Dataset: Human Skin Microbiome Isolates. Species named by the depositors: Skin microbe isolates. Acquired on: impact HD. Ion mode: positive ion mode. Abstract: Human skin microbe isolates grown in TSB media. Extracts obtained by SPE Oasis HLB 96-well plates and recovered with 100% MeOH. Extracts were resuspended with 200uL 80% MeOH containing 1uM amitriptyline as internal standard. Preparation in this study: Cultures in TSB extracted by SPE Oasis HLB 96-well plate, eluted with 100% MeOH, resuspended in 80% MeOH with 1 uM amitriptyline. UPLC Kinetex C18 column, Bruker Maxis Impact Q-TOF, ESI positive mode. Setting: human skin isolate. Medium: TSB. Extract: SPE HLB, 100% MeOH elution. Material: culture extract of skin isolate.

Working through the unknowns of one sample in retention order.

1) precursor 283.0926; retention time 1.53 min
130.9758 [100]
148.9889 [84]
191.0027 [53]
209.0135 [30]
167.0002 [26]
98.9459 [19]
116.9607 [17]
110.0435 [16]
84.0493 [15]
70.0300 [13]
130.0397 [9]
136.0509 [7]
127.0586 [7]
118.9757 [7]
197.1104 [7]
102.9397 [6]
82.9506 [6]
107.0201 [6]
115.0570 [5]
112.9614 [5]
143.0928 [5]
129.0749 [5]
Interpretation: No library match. No formula scored well. Fragments with one fitting formula: 143.0928 C5H11N4O+, 130.0397 C7H4N3+.

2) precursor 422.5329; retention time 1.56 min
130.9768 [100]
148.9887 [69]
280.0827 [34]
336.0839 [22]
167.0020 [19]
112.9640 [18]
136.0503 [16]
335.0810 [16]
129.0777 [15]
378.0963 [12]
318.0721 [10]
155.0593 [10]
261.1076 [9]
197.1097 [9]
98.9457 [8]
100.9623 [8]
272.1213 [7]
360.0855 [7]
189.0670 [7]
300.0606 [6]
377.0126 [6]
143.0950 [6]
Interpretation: Reads as inorganic or metal-containing ion. A better scan would help confirm this. Confidence 0.78.

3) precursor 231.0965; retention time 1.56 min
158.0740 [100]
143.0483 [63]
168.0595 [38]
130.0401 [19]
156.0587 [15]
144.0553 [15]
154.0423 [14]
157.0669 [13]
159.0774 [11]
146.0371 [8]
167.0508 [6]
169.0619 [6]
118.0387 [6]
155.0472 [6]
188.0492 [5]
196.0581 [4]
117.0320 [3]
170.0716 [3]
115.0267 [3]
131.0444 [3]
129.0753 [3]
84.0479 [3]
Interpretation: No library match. No formula scored well.
